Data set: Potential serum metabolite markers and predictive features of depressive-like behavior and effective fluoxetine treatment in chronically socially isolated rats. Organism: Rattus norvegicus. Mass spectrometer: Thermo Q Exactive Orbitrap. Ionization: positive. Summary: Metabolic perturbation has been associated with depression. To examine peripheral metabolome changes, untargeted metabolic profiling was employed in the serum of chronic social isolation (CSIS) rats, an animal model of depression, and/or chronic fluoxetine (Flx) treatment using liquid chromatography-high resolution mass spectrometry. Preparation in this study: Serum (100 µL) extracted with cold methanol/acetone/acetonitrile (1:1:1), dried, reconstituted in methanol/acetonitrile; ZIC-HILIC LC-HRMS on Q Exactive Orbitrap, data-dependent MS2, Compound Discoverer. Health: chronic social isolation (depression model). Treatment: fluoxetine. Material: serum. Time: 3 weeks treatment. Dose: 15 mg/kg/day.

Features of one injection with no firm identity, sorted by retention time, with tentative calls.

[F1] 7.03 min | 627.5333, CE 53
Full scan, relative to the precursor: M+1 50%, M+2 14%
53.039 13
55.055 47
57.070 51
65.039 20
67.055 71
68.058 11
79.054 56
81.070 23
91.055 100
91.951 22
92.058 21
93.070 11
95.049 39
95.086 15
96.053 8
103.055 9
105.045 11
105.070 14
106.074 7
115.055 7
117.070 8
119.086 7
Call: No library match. Candidate ion formulas, none certain: C41H71O4+ (78% of fragment height). Under C41H71O4+: peaks explained: 119.086 C9H11+, 117.070 C9H9+, 115.055 C9H7+, 105.070 C8H9+, 103.055 C8H7+, 95.086 C7H11+, 95.049 C6H7O+, 93.070 C7H9+, 91.055 C7H7+, 81.070 C6H9+, 79.054 C6H7+, 67.055 C5H7+, 65.039 C5H5+, 57.070 C4H9+, 55.055 C4H7+, 53.039 C4H5+.

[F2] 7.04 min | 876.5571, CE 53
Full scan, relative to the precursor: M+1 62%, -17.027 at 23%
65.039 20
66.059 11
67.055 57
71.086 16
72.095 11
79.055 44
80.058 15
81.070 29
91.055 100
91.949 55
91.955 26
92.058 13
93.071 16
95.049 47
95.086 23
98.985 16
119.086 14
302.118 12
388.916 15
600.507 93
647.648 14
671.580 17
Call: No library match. No confident formula.

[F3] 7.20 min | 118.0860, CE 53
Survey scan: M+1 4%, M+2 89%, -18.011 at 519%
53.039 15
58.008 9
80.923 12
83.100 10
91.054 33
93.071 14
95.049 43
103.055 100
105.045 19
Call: The ion is C5H12NO2+. Much of the strong signal is not assigned to this ion.

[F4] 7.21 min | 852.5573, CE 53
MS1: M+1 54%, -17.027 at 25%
67.055 100 C5H7+
68.058 11
79.055 38 C6H7+
81.070 41 C6H9+
83.086 13 C6H11+
91.948 47
92.121 12
95.086 18 C7H11+
98.985 16 H4O4P+
120.028 14
125.062 11
439.115 15
468.927 16
576.507 95
Call: Likely the lipid PI 34:2 (C43H79O13P, [M+NH4]+). A better scan would help confirm this. Confidence 0.74.

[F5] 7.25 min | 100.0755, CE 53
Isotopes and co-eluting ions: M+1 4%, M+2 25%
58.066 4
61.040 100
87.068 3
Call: Best ion formula, uncertain: C5H10NO+. A better scan would help confirm this. Much of the strong signal is not assigned to this ion.

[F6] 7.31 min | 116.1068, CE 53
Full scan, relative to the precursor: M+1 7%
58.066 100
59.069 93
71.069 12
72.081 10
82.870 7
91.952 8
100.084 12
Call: The ion is C6H14NO+. Much of the strong signal is not assigned to this ion.

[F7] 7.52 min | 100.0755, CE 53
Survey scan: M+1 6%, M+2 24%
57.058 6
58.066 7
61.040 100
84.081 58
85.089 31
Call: Best ion formula, uncertain: C5H10NO+. Much of the strong signal is not assigned to this ion.

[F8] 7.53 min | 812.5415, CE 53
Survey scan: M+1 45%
57.070 39 C4H9+
65.039 17 C5H5+
67.055 72 C5H7+
68.058 11
69.070 11 C5H9+
71.086 10 C5H11+
79.054 73 C6H7+
80.058 14
81.070 32 C6H9+
91.055 100 C7H7+
91.949 8
92.058 23
93.070 11 C7H9+
95.050 43 C6H7O+
95.086 15 C7H11+
96.052 9
98.985 45 H4O4P+
105.045 20
105.070 22 C8H9+
231.129 8
627.531 14
628.539 85
Call: Best ion formula, uncertain: C44H79NO10P+.

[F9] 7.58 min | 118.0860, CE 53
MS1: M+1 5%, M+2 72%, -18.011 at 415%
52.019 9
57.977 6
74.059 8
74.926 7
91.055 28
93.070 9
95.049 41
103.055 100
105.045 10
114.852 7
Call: The ion is C5H12NO2+. Much of the strong signal is not assigned to this ion.

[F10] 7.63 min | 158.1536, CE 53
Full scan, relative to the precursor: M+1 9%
57.070 11 C4H9+
58.066 100 C3H8N+
59.069 49
67.055 3
72.081 7 C4H10N+
82.073 8
85.065 8 C5H9O+
86.068 8
124.121 8
Call: Likely formula C9H19NO ([M+H]+, ion C9H20NO+). Confidence 0.73.
Candidates for C9H19NO [M+H]+, with the chance of each: 2,2,6,6-Tetramethyl-4-piperidinol, CC1(C)CC(O)CC(C)(C)N1: 46% | none of these: 54%

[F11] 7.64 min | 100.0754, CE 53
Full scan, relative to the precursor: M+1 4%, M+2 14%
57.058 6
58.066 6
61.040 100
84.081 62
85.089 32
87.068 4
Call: Best ion formula, uncertain: C5H10NO+. Possibly formed in the source. Much of the strong signal is not assigned to this ion.

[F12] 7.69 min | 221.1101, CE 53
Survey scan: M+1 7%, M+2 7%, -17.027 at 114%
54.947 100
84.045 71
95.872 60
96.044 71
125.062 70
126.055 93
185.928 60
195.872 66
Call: Best ion formula, uncertain: C12H17N2S+. A better scan would help confirm this. Much of the strong signal is not assigned to this ion.

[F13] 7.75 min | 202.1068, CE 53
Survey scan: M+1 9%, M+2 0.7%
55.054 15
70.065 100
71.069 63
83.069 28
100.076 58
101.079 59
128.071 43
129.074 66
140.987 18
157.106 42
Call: Likely formula C9H15NO4 ([M+H]+, ion C9H16NO4+).

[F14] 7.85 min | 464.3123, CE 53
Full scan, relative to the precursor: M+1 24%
55.055 84 C4H7+
56.050 40 C3H6N+
56.058 17
67.055 53 C5H7+
68.050 18 C4H6N+
68.058 19
69.070 18 C5H9+
70.065 16 C4H8N+
70.074 12
79.054 23 C6H7+
81.070 48 C6H9+
82.065 30 C5H8N+
83.086 12 C6H11+
84.081 30 C5H10N+
85.084 15
91.950 20
95.049 12 C6H7O+
95.086 18 C7H11+
98.984 100 H4O4P+
293.304 41
311.315 24
447.304 21
Call: Best ion formula, uncertain: C23H47NO6P+. This ion alone may not settle the call. Confidence 0.87.

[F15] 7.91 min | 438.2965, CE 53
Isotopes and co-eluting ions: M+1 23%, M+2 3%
55.055 64 C4H7+
56.050 71 C3H6N+
56.058 26
57.034 13 C3H5O+
57.070 14 C4H9+
67.054 23 C5H7+
68.020 12
68.050 25 C4H6N+
69.070 22 C5H9+
70.066 21 C4H8N+
82.065 21 C5H8N+
84.081 71 C5H10N+
85.084 21
91.950 36
98.984 100 H4O4P+
266.285 30 C18H36N+
267.288 81
273.293 14
285.299 33
421.292 30
422.776 15
Call: Likely formula C21H44NO6P ([M+H]+, ion C21H45NO6P+). Likely class: Glycerophospholipids. A better scan would help confirm this. Confidence 0.90.
Candidates for C21H44NO6P [M+H]+, with the chance of each: CCCCCCCCCCCCCCC=CNCCOP(=O)(O)OCC(O)CO (in silico): 6% | CCCCCCCCCCCCCCC=COCC(CO)OP(=O)(O)OCCN: 5% | none of these: 89%

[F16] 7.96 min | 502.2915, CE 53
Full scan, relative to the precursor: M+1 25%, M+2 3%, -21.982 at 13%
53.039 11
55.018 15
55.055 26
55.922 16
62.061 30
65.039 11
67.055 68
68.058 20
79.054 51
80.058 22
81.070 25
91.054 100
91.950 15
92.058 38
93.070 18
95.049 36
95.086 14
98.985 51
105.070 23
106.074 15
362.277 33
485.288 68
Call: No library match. No confident formula.

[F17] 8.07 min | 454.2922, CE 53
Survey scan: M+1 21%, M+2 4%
55.055 19 C4H7+
56.058 7
57.034 14 C3H5O+
57.070 87 C4H9+
58.037 7
58.074 13
62.060 43 C2H8NO+
67.055 16 C5H7+
71.086 25 C5H11+
81.070 17 C6H9+
83.085 10 C6H11+
85.101 9 C6H13+
95.086 9 C7H11+
96.089 10
98.985 76 H4O4P+
214.919 7
283.284 15
313.274 12 C19H37O3+
314.278 77
394.244 17
437.286 100
447.176 6
Call: The ion is C21H45NO7P+. Likely class: Glycerophospholipids. Confidence 0.97.

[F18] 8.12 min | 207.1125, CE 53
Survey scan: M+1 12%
54.034 23 C3H4N+
79.055 14 C6H7+
80.058 14
81.045 66 C4H5N2+
94.073 10
96.053 12
103.055 42 C8H7+
104.058 84
120.081 33 C8H10N+
121.085 100
122.071 14
139.099 11
167.093 30
168.143 9
Call: The ion is C11H15N2O2+. Likely class: Carboxylic acids and derivatives. Confidence 0.99.

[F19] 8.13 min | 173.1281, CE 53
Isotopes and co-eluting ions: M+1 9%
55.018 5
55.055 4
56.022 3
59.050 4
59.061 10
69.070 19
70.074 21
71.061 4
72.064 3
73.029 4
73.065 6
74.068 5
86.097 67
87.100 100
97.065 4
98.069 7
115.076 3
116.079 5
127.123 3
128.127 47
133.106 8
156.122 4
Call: Likely formula C8H16N2O2 ([M+H]+, ion C8H17N2O2+). Much of the strong signal is not assigned to this ion.

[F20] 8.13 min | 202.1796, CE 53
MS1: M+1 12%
55.055 5 C4H7+
56.058 3
57.070 14 C4H9+
58.066 20 C3H8N+
58.074 10
59.050 5 C3H7O+
59.069 8
62.060 65 C2H8NO+
63.064 12
67.054 8 C5H7+
68.058 4
81.070 8 C6H9+
82.073 9
84.081 43 C5H10N+
85.065 26 C5H9O+
85.084 34
86.068 17
102.092 100 C5H12NO+
103.095 77
116.050 6
124.121 6
162.055 8
Call: [M+H]+ of C11H23NO2; best candidate, uncertain: 4-Hydroxy-1-(2-hydroxyethyl)-2,2,6,6-tetramethylpiperidine, CC1(C)CC(O)CC(C)(C)N1CCO. Confidence 0.52.
Candidates for C11H23NO2 [M+H]+, with the chance of each: 4-Hydroxy-1-(2-hydroxyethyl)-2,2,6,6-tetramethylpiperidine, CC1(C)CC(O)CC(C)(C)N1CCO: 52% | 1-(1-hydroxyethyl)-2,2,6,6-tetramethylpiperidin-4-ol, CC(O)N1C(C)(C)CC(O)CC1(C)C: 8% | 1-(methoxymethyl)-2,2,6,6-tetramethylpiperidin-4-ol, COCN1C(C)(C)CC(O)CC1(C)C: 6% | 1-(2-hydroxyethyl)-2,2,5,6-tetramethylpiperidin-4-ol, CC1C(O)CC(C)(C)N(CCO)C1C: 4% | 1-hydroxy-2,2,6-trimethyl-6-propylpiperidin-4-ol, CCCC1(C)CC(O)CC(C)(C)N1O: 3% | none of these: 27%

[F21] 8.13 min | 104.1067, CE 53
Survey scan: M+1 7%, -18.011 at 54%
58.066 24 C3H8N+
59.073 4
60.081 46 C3H10N+
104.107 100 C5H14NO+ precursor
Call: Tentatively Choline, C[N+](C)(C)CCO or a related isomer (C5H14NO, [M]+). Likely class: Organonitrogen compounds. Confidence 0.62.
Candidates for C5H14NO [M]+, with the chance of each: Choline, C[N+](C)(C)CCO: 47% | none of these: 53%

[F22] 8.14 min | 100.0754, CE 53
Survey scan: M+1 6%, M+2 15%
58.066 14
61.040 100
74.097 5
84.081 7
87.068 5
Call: Likely formula C5H9NO ([M+H]+, ion C5H10NO+). Much of the strong signal is not assigned to this ion.
